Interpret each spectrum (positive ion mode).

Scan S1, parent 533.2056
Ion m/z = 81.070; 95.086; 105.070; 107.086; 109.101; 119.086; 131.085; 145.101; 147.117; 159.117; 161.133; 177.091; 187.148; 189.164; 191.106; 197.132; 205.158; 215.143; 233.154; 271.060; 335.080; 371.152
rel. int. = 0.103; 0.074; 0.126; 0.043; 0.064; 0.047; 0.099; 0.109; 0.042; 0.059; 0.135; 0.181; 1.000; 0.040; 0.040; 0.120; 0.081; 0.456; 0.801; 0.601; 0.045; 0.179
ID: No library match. Candidate ion formulas, none certain: C24H37O11S+, score 0.15. Neutral losses: C6H10O5 to 371.152. By mass alone: 161.133 C12H17+, 159.117 C12H15+, 145.101 C11H13+, 131.085 C10H11+, 109.101 C8H13+, 105.070 C8H9+, 95.086 C7H11+, 81.070 C6H9+. Retention time: 330 s.

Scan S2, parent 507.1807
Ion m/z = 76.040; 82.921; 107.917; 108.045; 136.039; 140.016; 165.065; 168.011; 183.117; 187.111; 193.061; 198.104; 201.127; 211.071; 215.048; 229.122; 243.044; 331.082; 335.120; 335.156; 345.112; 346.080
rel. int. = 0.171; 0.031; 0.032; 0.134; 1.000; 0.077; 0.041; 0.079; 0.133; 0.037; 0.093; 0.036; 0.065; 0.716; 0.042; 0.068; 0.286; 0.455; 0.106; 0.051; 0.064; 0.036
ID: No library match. No confident formula. By mass alone: 108.045 C6H6NO+, 76.040 C2H6NO2+. Retention time: 346 s.

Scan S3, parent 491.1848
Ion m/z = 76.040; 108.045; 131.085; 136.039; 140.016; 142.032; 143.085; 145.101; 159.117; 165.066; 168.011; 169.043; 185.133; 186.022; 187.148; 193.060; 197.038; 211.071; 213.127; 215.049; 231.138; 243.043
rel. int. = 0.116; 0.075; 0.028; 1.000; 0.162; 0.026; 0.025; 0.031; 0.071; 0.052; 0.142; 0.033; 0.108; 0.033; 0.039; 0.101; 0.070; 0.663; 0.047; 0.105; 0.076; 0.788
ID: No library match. Candidate ion formulas, none certain: C24H31N2O7S+, score 0.20. By mass alone: 159.117 C12H15+, 108.045 C6H6NO+, 76.040 C2H6NO2+. Retention time: 327 s.

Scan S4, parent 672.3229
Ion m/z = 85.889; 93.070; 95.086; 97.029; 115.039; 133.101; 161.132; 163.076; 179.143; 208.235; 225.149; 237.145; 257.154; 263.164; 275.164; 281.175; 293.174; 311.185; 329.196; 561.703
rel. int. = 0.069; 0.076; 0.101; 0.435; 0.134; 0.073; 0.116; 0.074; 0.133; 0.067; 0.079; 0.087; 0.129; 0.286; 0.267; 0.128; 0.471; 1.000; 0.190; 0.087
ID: Ion formula probably C32H50NO14+. Retention time: 336 s.
Fragment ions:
m/z 93.070 C7H9+
m/z 95.086 C7H11+
m/z 97.029 C5H5O2+
m/z 115.039 C5H7O3+
m/z 133.101 C10H13+
m/z 161.132 C12H17+
m/z 163.076 C10H11O2+
m/z 179.143 C12H19O+
m/z 225.149 C13H21O3+
m/z 257.154 C17H21O2+
m/z 263.164 C16H23O3+
m/z 275.164 C17H23O3+
m/z 281.175 C16H25O4+
m/z 293.174 C17H25O4+
m/z 311.185 C17H27O5+
m/z 329.196 C17H29O6+

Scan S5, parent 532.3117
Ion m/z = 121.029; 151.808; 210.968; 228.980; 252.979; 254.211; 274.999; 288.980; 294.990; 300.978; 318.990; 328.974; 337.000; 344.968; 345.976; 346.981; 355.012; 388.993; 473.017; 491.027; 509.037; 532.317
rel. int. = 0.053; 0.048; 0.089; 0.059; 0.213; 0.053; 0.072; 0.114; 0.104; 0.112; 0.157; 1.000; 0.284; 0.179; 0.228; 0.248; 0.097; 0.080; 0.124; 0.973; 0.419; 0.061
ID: The ion is C26H46NO10+. A better scan would help confirm this. Some main peaks are unassigned, so the spectrum may be mixed. Retention time: 334 s.

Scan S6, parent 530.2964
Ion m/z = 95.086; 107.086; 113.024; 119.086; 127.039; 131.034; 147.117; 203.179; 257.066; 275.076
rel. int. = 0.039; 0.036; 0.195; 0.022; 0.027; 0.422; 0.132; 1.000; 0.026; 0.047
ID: Ion formula probably C26H44NO10+. Retention time: 353 s.
Fragment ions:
m/z 113.024 C5H5O3+
m/z 131.034 C5H7O4+
m/z 147.117 C11H15+
m/z 203.179 C15H23+
m/z 275.076 C11H15O8+

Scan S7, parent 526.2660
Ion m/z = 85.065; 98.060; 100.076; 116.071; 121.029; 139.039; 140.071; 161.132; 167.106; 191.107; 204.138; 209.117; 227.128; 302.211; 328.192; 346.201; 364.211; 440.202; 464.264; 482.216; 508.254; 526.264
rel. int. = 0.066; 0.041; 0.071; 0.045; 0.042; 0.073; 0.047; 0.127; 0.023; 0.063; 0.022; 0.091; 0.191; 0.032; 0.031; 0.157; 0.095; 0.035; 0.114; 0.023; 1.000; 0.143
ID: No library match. Candidate ion formulas, none certain: C26H40NO10+, score 0.86. The first would be C26H39NO10 as [M+H]+. Under C26H40NO10+: main product ions: 508.254 C26H38NO9+, 464.264 C25H38NO7+, 364.211 C20H30NO5+, 346.201 C20H28NO4+, 227.128 C12H19O4+, 209.117 C12H17O3+, 191.107 C12H15O2+, 161.132 C12H17+, 140.071 C7H10NO2+, 139.039 C7H7O3+, 121.029 C7H5O2+, 116.071 C5H10NO2+, 100.076 C5H10NO+, 98.060 C5H8NO+, 85.065 C5H9O+. Neutral losses: H2O to 508.254, C6H12O6 to 346.201. Retention time: 349 s.

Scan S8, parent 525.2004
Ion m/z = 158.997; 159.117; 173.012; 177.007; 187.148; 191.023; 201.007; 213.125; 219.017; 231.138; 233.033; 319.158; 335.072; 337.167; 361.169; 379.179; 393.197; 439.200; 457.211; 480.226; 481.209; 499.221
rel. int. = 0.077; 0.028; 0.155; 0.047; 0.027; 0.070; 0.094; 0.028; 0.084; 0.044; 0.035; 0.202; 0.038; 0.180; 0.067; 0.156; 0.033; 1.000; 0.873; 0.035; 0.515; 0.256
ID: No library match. No confident formula. Neutral losses: CO2 to 481.209, C3H2O3 to 439.200. Retention time: 351 s.

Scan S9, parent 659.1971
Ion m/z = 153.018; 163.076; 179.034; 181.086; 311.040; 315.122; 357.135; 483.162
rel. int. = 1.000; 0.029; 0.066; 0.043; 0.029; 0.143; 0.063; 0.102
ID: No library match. Candidate ion formulas, none certain: C24H39N2O17S+, score 0.08. Retention time: 336 s.

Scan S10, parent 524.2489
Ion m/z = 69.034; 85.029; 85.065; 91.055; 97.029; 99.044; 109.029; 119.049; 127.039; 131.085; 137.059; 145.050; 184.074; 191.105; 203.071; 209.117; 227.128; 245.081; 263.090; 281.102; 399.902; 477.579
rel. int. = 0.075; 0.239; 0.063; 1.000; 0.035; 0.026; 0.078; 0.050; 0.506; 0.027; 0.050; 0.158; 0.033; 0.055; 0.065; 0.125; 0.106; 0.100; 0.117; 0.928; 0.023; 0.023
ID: Ion formula probably C24H39NNaO10+. This ion alone may not settle the call. Retention time: 341 s.
Fragment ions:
m/z 69.034 C4H5O+
m/z 85.029 C4H5O2+
m/z 85.065 C5H9O+
m/z 91.055 C7H7+
m/z 109.029 C6H5O2+
m/z 119.049 C8H7O+
m/z 127.039 C6H7O3+
m/z 137.059 C8H9O2+
m/z 145.050 C6H9O4+
m/z 191.105 C10H16NaO2+
m/z 203.071 C12H11O3+
m/z 209.117 C12H17O3+
m/z 227.128 C12H19O4+
m/z 245.081 C14H13O4+
m/z 263.090 C12H16NaO5+
m/z 281.102 C14H17O6+

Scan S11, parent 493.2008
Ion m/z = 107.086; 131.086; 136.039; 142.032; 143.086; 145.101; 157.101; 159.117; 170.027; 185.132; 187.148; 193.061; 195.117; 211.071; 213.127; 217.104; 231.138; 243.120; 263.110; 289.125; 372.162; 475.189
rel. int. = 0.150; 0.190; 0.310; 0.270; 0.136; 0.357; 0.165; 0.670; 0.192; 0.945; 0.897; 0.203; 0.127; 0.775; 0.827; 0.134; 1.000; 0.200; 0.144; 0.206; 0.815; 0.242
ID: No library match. Candidate ion formulas, none certain: C24H33N2O7S+, score 0.41. Neutral losses: H2O to 475.189. By mass alone: 159.117 C12H15+, 157.101 C12H13+, 145.101 C11H13+, 143.086 C11H11+, 131.086 C10H11+, 107.086 C8H11+. Retention time: 354 s.

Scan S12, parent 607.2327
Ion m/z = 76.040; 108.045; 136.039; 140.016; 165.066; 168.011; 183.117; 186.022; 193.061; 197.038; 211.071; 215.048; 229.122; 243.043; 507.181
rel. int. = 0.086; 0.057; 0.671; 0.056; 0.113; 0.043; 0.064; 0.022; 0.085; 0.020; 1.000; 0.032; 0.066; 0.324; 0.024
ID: Ion formula probably C28H40NaO13+. A better scan would help confirm this. Retention time: 345 s.

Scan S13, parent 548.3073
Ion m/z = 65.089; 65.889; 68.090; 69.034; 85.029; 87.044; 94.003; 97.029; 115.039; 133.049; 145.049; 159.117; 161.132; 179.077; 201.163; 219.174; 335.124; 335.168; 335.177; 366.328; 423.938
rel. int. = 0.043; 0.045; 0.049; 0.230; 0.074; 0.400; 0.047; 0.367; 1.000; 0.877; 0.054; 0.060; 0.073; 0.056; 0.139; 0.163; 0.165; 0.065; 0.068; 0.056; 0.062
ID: Ion C26H46NO11+, likely [M+NH4]+ of C26H42O11; structure open. Retention time: 356 s.
Fragment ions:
m/z 69.034 C4H5O+
m/z 85.029 C4H5O2+
m/z 87.044 C4H7O2+
m/z 97.029 C5H5O2+
m/z 115.039 C5H7O3+
m/z 133.049 C5H9O4+
m/z 145.049 C6H9O4+
m/z 159.117 C12H15+
m/z 161.132 C12H17+
m/z 201.163 C15H21+
m/z 219.174 C15H23O+

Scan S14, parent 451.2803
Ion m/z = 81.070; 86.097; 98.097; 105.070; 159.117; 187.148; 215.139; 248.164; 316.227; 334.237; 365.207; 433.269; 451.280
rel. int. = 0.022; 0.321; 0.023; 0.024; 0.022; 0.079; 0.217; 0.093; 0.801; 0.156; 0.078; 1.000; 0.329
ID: Ion formula probably C24H39N2O6+. Retention time: 326 s.
Fragment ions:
m/z 86.097 C5H12N+
m/z 187.148 C14H19+
m/z 215.139 C10H19N2O3+
m/z 248.164 C15H22NO2+
m/z 316.227 C20H30NO2+
m/z 334.237 C20H32NO3+
m/z 365.207 C19H29N2O5+ (C5H10O lost)
m/z 433.269 C24H37N2O5+ (H2O lost)
m/z 451.280 C24H39N2O6+ (precursor)

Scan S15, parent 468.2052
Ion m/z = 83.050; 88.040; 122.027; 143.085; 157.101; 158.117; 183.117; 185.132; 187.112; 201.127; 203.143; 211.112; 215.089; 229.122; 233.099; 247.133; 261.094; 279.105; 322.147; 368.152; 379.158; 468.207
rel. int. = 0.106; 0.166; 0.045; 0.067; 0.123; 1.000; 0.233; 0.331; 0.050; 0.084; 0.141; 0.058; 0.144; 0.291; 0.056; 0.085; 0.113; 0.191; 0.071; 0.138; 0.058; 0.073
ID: Ion formula probably C23H34NO7S+. Retention time: 327 s.
Fragment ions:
m/z 83.050 C5H7O+
m/z 88.040 C3H6NO2+
m/z 122.027 C3H8NO2S+
m/z 143.085 C11H11+
m/z 157.101 C12H13+
m/z 158.117 C8H16NO2+
m/z 183.117 C14H15+
m/z 185.132 C14H17+
m/z 187.112 C13H15O+
m/z 201.127 C14H17O+
m/z 203.143 C14H19O+
m/z 211.112 C15H15O+
m/z 215.089 C14H15S+
m/z 229.122 C15H17O2+
m/z 233.099 C14H17OS+
m/z 247.133 C15H19O3+
m/z 261.094 C15H17O2S+
m/z 279.105 C15H19O3S+
m/z 322.147 C17H24NO3S+
m/z 368.152 C18H26NO5S+
m/z 379.158 C20H27O5S+ (C3H7NO2 lost)
m/z 468.207 C23H34NO7S+ (precursor)

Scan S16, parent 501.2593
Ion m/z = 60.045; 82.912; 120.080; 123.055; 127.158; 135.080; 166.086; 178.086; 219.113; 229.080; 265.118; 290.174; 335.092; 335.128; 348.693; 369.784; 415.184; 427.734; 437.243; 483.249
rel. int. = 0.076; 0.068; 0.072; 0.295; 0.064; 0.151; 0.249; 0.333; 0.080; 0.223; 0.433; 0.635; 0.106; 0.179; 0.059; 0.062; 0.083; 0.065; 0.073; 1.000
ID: Ion formula probably C27H37N2O7+. Retention time: 346 s.
Fragment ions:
m/z 60.045 C2H6NO+
m/z 120.080 C8H10N+
m/z 123.055 C6H7N2O+
m/z 135.080 C9H11O+
m/z 166.086 C9H12NO2+
m/z 178.086 C10H12NO2+
m/z 219.113 C12H15N2O2+
m/z 265.118 C13H17N2O4+
m/z 290.174 C17H24NO3+
m/z 437.243 C26H33N2O4+ (CH2O2 + H2O lost)
m/z 483.249 C27H35N2O6+ (H2O lost)

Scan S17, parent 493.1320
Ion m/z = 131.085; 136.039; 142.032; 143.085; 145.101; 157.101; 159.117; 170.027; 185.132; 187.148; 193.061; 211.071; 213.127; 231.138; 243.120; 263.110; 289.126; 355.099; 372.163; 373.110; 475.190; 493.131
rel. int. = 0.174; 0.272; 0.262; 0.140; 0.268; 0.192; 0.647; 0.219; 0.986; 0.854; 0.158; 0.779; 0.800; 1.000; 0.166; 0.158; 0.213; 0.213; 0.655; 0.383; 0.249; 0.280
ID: Ion C21H26NaO12+, likely [M+Na]+ of C21H26O12; structure open. A better scan would help confirm this. Retention time: 353 s.
Fragment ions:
m/z 131.085 C10H11+
m/z 143.085 C11H11+
m/z 145.101 C11H13+
m/z 157.101 C12H13+
m/z 159.117 C12H15+
m/z 185.132 C14H17+
m/z 187.148 C14H19+
m/z 213.127 C15H17O+
m/z 231.138 C15H19O2+
m/z 243.120 C10H20NaO5+
m/z 263.110 C9H20NaO7+
m/z 355.099 C14H20NaO9+
m/z 373.110 C14H22NaO10+
m/z 493.131 C21H26NaO12+ (precursor)

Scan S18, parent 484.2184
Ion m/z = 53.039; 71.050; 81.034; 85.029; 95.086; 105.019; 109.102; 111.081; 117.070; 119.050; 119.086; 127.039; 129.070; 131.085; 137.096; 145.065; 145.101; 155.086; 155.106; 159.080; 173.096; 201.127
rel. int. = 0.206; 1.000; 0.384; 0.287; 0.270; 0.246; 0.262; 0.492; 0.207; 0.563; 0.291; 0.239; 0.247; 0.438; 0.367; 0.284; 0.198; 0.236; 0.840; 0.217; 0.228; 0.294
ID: Ion C23H34NO10+, likely [M+NH4]+ of C23H30O10; structure open. A better scan would help confirm this. Retention time: 350 s.
Fragment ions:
m/z 53.039 C4H5+
m/z 71.050 C4H7O+
m/z 81.034 C5H5O+
m/z 85.029 C4H5O2+
m/z 95.086 C7H11+
m/z 105.019 C3H5O4+
m/z 109.102 C8H13+
m/z 111.081 C7H11O+
m/z 117.070 C9H9+
m/z 119.050 C8H7O+
m/z 119.086 C9H11+
m/z 127.039 C6H7O3+
m/z 129.070 C10H9+
m/z 131.085 C10H11+
m/z 137.096 C9H13O+
m/z 145.065 C10H9O+
m/z 145.101 C11H13+
m/z 155.086 C12H11+
m/z 155.106 C9H15O2+
m/z 159.080 C11H11O+
m/z 173.096 C12H13O+
m/z 201.127 C14H17O+

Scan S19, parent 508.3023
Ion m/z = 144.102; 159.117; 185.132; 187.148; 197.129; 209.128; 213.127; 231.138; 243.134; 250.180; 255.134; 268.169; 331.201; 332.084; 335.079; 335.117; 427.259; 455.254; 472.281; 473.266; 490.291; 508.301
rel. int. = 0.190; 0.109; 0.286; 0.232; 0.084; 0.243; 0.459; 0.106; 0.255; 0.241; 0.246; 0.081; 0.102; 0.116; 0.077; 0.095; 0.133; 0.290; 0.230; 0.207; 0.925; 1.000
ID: Ion formula probably C26H42N3O7+. Retention time: 343 s.
Fragment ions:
m/z 144.102 C7H14NO2+
m/z 159.117 C12H15+
m/z 185.132 C14H17+
m/z 187.148 C14H19+
m/z 197.129 C10H17N2O2+
m/z 209.128 C11H17N2O2+
m/z 213.127 C15H17O+
m/z 231.138 C15H19O2+
m/z 243.134 C11H19N2O4+
m/z 250.180 C15H24NO2+
m/z 255.134 C12H19N2O4+
m/z 268.169 C18H22NO+
m/z 331.201 C19H27N2O3+
m/z 427.259 C25H35N2O4+ (CH7NO3 lost)
m/z 455.254 C26H35N2O5+ (2 H2O + NH3 lost)
m/z 472.281 C26H38N3O5+ (2 H2O lost)
m/z 473.266 C26H37N2O6+ (H2O + NH3 lost)
m/z 490.291 C26H40N3O6+ (H2O lost)
m/z 508.301 C26H42N3O7+ (precursor)

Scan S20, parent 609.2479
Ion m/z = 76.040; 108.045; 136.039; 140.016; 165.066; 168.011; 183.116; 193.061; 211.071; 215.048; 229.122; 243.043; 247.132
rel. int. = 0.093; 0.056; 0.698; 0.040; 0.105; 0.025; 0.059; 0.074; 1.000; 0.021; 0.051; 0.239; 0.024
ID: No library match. No confident formula. By mass alone: 108.045 C6H6NO+, 76.040 C2H6NO2+. Retention time: 355 s.

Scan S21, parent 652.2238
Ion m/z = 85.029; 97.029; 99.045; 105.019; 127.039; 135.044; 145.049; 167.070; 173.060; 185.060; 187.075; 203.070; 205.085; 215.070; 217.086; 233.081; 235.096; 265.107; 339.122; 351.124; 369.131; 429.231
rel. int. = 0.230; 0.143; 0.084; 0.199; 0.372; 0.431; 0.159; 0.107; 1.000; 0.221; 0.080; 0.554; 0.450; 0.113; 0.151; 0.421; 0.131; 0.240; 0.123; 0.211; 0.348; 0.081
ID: Ion formula probably C30H38NO15+. Retention time: 347 s.
Fragment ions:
m/z 85.029 C4H5O2+
m/z 97.029 C5H5O2+
m/z 99.045 C5H7O2+
m/z 105.019 C3H5O4+
m/z 127.039 C6H7O3+
m/z 135.044 C8H7O2+
m/z 145.049 C6H9O4+
m/z 167.070 C9H11O3+
m/z 173.060 C11H9O2+
m/z 185.060 C12H9O2+
m/z 187.075 C12H11O2+
m/z 203.070 C12H11O3+
m/z 205.085 C12H13O3+
m/z 215.070 C13H11O3+
m/z 217.086 C13H13O3+
m/z 233.081 C13H13O4+
m/z 235.096 C13H15O4+
m/z 265.107 C14H17O5+
m/z 339.122 C20H19O5+
m/z 351.124 C21H19O5+

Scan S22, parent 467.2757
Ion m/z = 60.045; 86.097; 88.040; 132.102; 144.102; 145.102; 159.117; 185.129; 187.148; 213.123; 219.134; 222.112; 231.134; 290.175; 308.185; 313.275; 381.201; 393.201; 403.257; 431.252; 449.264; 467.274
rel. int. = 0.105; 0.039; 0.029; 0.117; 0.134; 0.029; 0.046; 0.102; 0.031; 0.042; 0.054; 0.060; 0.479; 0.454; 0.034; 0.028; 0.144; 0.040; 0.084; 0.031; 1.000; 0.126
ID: Ion C24H39N2O7+, likely [M+H]+ of C24H38N2O7; structure open. Retention time: 343 s.
Fragment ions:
m/z 60.045 C2H6NO+
m/z 132.102 C6H14NO2+
m/z 144.102 C7H14NO2+
m/z 159.117 C12H15+
m/z 185.129 C9H17N2O2+
m/z 213.123 C10H17N2O3+
m/z 219.134 C9H19N2O4+
m/z 222.112 C12H16NO3+
m/z 231.134 C10H19N2O4+
m/z 290.175 C17H24NO3+
m/z 381.201 C19H29N2O6+ (C5H10O lost)
m/z 393.201 C20H29N2O6+ (C4H10O lost)
m/z 449.264 C24H37N2O6+ (H2O lost)
m/z 467.274 C24H39N2O7+ (precursor)

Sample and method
Species: Tanacetum parthenium
Instrument: Orbitrap Fusion
Setting: botanical garden, adult live plants
Material: leaf
Title: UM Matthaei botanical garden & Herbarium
